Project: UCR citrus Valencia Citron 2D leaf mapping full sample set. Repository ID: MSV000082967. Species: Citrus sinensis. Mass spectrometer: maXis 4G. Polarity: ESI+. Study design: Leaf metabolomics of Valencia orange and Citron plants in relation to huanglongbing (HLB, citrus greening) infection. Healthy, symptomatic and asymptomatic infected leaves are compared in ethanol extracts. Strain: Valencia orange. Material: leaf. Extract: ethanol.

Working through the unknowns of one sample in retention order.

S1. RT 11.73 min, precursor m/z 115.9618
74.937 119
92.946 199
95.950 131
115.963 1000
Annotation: Likely inorganic or metal-containing ion. This scan alone may not settle the call.

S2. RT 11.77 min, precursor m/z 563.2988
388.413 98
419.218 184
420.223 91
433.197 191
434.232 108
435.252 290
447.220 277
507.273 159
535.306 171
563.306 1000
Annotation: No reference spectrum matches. Formula: undetermined. Mass differences fit CO to 535.306.

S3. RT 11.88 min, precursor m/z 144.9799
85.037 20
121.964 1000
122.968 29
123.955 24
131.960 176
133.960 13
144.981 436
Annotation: Likely inorganic or metal-containing ion. This scan alone may not settle the call.

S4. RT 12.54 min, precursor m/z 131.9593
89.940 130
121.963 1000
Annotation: Likely inorganic or metal-containing ion. This scan alone may not settle the call.

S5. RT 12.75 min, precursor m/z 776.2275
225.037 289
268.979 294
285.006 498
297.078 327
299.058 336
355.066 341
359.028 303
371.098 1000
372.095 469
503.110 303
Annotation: Likely siloxane background ion. This scan alone may not settle the call.

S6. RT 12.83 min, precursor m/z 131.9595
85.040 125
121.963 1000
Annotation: Likely inorganic or metal-containing ion. This scan alone may not settle the call.

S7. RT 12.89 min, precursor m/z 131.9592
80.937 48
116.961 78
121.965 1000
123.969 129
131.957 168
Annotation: Likely inorganic or metal-containing ion. This scan alone may not settle the call.

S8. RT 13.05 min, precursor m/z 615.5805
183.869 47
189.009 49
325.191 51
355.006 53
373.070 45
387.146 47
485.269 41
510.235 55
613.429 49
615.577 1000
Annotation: The ion is C38H76N2NaO2+. Another ion of the same compound would help confirm this.
